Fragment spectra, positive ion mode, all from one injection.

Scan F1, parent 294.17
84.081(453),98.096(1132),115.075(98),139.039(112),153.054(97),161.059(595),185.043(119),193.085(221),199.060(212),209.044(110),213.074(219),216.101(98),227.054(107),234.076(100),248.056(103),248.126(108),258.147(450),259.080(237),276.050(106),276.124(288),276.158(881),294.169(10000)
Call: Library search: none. Formula: undetermined. Small ions: 153.054 C8H9O3+, 139.039 C7H7O3+, 115.075 C6H11O2+, 98.096 C6H12N+, 84.081 C5H10N+. Often a marker: 84.081 (lysine or pipecolate immonium); isomers are possible. Eluted at 141 s.

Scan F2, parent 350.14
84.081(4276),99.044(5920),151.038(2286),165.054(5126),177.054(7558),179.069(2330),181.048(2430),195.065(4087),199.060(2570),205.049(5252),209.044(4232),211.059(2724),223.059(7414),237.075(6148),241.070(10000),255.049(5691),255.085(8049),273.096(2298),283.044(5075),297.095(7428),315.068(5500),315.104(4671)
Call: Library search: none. Formula: undetermined. Small ions: 99.044 C5H7O2+, 84.081 C5H10N+. Often a marker: 84.081 (lysine or pipecolate immonium); isomers are possible. Eluted at 142 s.

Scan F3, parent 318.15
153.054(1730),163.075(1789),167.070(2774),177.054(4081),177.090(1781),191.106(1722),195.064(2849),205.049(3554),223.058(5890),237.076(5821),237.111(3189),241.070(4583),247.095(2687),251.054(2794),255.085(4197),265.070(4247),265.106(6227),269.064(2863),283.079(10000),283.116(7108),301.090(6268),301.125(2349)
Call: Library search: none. Formula: undetermined. Eluted at 143 s.

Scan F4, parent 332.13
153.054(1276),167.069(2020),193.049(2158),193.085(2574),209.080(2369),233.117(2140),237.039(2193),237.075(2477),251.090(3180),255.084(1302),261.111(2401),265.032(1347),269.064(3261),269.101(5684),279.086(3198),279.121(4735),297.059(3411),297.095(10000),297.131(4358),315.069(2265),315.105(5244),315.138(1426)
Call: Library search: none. Formula: undetermined. Small ions: 153.054 C8H9O3+. Eluted at 149 s.

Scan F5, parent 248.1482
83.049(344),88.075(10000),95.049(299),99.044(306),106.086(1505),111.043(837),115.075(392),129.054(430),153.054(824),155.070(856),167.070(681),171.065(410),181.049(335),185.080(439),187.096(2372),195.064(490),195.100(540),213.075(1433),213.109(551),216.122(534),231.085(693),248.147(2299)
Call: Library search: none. Formula: undetermined. Small ions: 106.086 C4H12NO2+, 88.075 C4H10NO+. Eluted at 157 s.

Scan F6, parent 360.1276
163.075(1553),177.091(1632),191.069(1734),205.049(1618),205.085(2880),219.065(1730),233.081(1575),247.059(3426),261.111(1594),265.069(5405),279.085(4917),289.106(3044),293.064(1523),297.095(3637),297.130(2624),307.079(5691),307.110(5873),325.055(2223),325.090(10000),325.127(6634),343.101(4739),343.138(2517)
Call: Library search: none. Formula: undetermined. Eluted at 159 s.

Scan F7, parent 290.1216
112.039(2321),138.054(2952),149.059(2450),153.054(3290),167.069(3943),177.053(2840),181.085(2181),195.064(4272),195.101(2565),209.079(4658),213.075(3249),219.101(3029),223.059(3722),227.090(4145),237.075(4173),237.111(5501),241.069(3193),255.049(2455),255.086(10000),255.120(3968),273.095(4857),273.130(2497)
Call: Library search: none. Formula: undetermined. Small ions: 153.054 C8H9O3+, 138.054 C7H8NO2+, 112.039 C5H6NO2+. Eluted at 161 s.

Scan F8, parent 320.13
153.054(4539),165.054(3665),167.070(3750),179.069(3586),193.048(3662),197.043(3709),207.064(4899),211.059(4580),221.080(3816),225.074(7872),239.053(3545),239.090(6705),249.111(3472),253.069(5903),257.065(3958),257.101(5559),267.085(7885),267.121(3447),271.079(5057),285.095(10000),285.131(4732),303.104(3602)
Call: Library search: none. Formula: undetermined. Small ions: 167.070 C9H11O3+, 153.054 C8H9O3+. Eluted at 162 s.

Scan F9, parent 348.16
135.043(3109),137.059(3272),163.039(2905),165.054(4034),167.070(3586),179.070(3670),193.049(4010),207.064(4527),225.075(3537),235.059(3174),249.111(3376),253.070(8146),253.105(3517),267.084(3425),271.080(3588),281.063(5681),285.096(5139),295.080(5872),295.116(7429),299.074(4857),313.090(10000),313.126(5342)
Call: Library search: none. Formula: undetermined. Eluted at 164 s.

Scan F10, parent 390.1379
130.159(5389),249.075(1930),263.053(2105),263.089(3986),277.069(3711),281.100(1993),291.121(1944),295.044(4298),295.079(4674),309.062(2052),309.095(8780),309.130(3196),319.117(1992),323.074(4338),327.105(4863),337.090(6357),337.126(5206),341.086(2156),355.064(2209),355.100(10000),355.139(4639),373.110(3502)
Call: Reads as metal adduct ion. Eluted at 165 s.

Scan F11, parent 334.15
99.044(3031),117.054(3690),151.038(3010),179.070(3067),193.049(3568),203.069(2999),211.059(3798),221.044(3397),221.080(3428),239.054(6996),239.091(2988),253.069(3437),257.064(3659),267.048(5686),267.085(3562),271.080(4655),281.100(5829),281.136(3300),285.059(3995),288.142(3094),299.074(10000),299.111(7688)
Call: Reads as metal adduct ion. Eluted at 166 s.

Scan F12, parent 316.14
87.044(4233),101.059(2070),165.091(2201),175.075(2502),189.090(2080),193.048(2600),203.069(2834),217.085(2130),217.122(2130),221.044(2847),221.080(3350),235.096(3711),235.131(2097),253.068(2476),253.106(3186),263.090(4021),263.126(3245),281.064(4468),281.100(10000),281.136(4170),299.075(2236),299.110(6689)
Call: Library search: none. Formula: undetermined. Small ions: 101.059 C5H9O2+, 87.044 C4H7O2+. Eluted at 168 s.

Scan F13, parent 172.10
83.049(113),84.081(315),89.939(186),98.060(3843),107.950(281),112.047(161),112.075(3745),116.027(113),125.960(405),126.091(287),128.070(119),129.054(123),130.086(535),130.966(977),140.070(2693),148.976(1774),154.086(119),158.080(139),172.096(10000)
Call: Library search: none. Formula: undetermined. Eluted at 169 s.

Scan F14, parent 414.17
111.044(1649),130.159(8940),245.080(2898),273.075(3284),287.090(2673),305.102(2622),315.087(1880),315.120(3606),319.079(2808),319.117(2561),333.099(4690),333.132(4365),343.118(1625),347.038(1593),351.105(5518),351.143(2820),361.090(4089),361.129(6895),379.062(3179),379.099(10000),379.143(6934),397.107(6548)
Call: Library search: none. Formula: undetermined. Small ions: 130.159 C8H20N+, 111.044 C6H7O2+. Eluted at 173 s.

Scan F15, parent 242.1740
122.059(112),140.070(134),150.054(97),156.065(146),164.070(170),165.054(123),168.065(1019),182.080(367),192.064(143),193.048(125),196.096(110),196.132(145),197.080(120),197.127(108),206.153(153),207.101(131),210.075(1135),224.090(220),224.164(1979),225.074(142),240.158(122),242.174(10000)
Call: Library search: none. Formula: undetermined. Small ions: 156.065 C7H10NO3+, 140.070 C7H10NO2+. Eluted at 175 s.

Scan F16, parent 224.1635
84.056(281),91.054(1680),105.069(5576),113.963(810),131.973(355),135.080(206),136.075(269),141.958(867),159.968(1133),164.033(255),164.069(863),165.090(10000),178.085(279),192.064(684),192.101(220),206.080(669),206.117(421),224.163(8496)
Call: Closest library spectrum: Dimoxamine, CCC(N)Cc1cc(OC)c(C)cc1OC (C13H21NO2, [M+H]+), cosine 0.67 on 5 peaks; too weak to name it. Formula: undetermined. Small ions: 105.069 C8H9+, 91.054 C7H7+. Often a marker: 91.054 (benzyl or tropylium); isomers are possible. Eluted at 177 s.

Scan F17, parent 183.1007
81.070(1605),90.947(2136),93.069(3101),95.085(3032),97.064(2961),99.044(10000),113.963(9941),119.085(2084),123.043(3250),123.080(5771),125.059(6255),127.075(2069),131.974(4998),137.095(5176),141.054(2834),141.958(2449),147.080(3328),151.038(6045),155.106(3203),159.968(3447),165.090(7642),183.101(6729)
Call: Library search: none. Formula: undetermined. Small ions: 141.054 C7H9O3+, 137.095 C9H13O+, 127.075 C7H11O2+, 125.059 C7H9O2+, 123.080 C8H11O+, 123.043 C7H7O2+, 119.085 C9H11+, 99.044 C5H7O2+, 97.064 C6H9O+, 95.085 C7H11+, 93.069 C7H9+, 81.070 C6H9+. Eluted at 187 s.

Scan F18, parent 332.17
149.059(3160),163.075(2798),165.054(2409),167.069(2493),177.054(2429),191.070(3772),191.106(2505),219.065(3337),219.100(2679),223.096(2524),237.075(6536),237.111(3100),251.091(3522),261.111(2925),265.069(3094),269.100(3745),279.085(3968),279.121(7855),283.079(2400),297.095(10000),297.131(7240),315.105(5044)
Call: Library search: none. Formula: undetermined. Eluted at 192 s.

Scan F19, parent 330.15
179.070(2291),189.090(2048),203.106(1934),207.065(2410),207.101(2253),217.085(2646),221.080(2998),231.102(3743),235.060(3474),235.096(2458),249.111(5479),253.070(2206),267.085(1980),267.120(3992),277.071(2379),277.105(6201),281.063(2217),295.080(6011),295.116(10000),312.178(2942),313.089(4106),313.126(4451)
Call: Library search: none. Formula: undetermined. Eluted at 194 s.

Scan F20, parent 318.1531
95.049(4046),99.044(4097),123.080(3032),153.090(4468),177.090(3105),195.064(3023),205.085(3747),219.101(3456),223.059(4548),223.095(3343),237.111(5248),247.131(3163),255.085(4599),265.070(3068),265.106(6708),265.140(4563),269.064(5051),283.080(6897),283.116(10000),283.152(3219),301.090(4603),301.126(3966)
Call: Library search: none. Formula: undetermined. Small ions: 123.080 C8H11O+, 99.044 C5H7O2+, 95.049 C6H7O+. Eluted at 194 s.

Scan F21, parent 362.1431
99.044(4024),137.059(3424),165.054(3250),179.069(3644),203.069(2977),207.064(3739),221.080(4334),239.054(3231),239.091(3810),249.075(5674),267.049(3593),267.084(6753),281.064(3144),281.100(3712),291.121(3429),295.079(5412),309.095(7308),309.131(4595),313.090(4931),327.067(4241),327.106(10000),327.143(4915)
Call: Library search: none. Formula: undetermined. Small ions: 99.044 C5H7O2+. Eluted at 199 s.

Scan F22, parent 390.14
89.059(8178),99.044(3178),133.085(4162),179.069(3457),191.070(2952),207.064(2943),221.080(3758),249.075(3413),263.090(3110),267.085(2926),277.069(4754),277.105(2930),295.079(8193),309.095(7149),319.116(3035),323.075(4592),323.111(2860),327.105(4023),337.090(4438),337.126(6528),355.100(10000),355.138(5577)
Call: Reads as metal adduct ion. Eluted at 210 s.

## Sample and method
Source given for the study: environmental samples
MS platform: Q Exactive
This injection: method: C18 reverse phase, positive mode, Q Exactive; setting: Amazon rain-forest soil; material: soil dissolved organic matter; extract: solid phase extraction (PPL), methanol
Dataset: Soil DOM
Repository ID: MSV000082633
